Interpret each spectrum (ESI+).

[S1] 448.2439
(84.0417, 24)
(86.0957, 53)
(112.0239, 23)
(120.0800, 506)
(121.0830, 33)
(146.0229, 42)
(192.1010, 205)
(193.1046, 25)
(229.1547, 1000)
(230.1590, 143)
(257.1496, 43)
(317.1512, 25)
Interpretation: Likely formula C23H33N3O6 ([M+H]+, ion C23H34N3O6+). RT = 176 s.
Peaks:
86.0957 = C5H12N+
192.1010 = C11H14NO2+
229.1547 = C11H21N2O3+
257.1496 = C12H21N2O4+

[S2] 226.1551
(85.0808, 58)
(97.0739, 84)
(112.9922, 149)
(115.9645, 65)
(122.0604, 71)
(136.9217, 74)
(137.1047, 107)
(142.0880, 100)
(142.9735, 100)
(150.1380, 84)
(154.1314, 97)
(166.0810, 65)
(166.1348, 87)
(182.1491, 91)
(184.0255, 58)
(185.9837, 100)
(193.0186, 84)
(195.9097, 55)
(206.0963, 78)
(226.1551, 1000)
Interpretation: Tentative composition C11H20N3O2+. This scan alone may not settle the call. RT = 193 s

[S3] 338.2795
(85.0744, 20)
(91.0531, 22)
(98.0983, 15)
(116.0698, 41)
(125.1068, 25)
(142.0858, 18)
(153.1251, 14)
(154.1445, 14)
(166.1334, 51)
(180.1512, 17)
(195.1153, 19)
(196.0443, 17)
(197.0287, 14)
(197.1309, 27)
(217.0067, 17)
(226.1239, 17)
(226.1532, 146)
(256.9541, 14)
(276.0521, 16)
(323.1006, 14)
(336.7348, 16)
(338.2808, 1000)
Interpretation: By mass alone: 125.1068 C7H13N2+, 116.0698 C5H10NO2+. Ranked ion formulas (unconfirmed): C19H36N3O2+ (score 0.14, explains 49%). RT = 194 s

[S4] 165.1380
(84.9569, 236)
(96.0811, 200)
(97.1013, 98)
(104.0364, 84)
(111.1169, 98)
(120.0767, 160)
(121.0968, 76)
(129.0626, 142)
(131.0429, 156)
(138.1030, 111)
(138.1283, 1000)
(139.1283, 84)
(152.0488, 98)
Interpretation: Tentative composition C10H17N2+. RT = 196 s.
Peaks:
96.0811 = C6H10N+
97.1013 = C7H13+
111.1169 = C8H15+
138.1283 = C9H16N+

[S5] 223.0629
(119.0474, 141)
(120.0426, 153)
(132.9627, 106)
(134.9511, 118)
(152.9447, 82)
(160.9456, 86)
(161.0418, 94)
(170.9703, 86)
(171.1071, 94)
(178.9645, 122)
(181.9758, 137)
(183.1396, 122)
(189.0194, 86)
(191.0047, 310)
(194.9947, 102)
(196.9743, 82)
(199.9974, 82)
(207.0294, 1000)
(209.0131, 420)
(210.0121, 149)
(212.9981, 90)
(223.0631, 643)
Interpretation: Reads as siloxane background ion. This scan alone may not settle the call. RT = 200 s

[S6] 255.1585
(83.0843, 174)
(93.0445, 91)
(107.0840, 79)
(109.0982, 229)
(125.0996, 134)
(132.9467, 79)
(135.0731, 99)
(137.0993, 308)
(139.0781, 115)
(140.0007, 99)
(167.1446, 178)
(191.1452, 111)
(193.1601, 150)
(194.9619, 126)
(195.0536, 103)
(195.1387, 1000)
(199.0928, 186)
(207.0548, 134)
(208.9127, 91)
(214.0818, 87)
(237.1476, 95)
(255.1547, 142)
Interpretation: Ion formula C12H24NaO4+; adduct and structure open. This scan alone may not settle the call. RT = 202 s.
Peaks:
83.0843 = C6H11+
107.0840 = C8H11+
195.1387 = C12H19O2+
199.0928 = C8H16NaO4+
255.1547 = precursor

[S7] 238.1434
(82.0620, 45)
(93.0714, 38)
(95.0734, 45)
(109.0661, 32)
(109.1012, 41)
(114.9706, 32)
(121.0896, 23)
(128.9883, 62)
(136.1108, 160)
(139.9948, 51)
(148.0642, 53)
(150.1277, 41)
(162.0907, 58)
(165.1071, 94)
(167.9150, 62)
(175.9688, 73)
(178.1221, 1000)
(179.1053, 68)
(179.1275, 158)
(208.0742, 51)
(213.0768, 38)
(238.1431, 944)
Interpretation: Likely formula C13H19NO3 ([M+H]+, ion C13H20NO3+). This scan alone may not settle the call. RT = 205 s.
Peaks:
109.1012 = C8H13+
136.1108 = C9H14N+
150.1277 = C10H16N+
162.0907 = C10H12NO+
178.1221 = C11H16NO+
179.1053 = C11H15O2+
238.1431 = precursor

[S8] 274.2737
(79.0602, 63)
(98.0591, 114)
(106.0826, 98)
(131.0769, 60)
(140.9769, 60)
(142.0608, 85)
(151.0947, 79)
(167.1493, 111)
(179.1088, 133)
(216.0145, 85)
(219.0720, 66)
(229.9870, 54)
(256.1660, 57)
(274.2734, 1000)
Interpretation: Tentative composition C16H36NO2+. RT = 206 s

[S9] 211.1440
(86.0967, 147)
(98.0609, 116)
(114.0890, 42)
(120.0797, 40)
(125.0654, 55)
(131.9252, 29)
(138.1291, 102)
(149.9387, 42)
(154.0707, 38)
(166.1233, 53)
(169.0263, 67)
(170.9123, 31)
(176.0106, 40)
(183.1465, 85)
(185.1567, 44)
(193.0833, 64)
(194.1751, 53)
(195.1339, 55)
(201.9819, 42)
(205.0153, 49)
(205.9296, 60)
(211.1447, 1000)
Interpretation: Tentatively Cyclo(proline-leucine), CC(C)CC1NC(=O)C2CCCN2C1=O or a related isomer (C11H18N2O2, [M+H]+). RT = 208 s

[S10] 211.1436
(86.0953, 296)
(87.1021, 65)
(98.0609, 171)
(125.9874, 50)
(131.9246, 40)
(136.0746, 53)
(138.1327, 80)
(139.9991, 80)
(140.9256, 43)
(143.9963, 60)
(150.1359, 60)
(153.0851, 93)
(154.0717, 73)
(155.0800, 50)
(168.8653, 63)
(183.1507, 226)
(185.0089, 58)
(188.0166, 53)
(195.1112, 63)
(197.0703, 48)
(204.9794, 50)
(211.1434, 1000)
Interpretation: Ion formula C11H19N2O2+; adduct and structure open. RT = 234 s

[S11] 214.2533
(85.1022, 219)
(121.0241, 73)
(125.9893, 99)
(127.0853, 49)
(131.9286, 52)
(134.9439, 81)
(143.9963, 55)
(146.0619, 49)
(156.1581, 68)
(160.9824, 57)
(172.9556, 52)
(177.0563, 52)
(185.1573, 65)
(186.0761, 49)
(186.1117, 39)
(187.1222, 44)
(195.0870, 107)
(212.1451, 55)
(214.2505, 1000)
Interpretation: Ion formula C14H32N+; adduct and structure open. RT = 237 s

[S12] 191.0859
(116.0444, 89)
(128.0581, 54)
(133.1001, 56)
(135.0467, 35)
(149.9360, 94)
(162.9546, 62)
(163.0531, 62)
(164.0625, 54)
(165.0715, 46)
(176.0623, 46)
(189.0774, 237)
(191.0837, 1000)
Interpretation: Tentative composition C15H11+. This scan alone may not settle the call. RT = 272 s

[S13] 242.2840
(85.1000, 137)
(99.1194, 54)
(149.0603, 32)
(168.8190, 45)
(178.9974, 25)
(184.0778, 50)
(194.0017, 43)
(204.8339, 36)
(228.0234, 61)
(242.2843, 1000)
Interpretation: Ion formula C16H36N+; adduct and structure open. RT = 276 s

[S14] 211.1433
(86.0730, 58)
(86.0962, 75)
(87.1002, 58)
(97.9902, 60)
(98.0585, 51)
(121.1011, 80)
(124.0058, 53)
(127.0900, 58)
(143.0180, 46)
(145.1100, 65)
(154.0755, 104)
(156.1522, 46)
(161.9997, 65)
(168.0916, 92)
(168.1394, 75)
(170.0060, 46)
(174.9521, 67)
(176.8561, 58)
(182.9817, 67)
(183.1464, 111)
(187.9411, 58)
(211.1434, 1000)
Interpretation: Tentative composition C11H19N2O2+. RT = 284 s

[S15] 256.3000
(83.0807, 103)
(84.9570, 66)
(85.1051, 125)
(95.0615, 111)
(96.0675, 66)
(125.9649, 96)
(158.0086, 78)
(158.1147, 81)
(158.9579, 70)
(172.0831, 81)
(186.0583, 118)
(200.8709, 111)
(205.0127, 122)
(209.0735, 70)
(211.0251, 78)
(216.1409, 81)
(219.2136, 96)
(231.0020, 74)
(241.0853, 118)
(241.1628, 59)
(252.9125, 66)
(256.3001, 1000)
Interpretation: Tentative composition C17H38N+. This scan alone may not settle the call. RT = 293 s

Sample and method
Study organism: Homo sapiens
Mass spectrometer: maXis
Method: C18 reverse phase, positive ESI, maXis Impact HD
Medium: reinforced clostridial medium
Strain: Lactobacillus iners SPIN 2503V10-D
Material: culture supernatant
Setting: aerobic
Extract: SPE, 100% methanol elution
Project: HMP cultures full set
MassIVE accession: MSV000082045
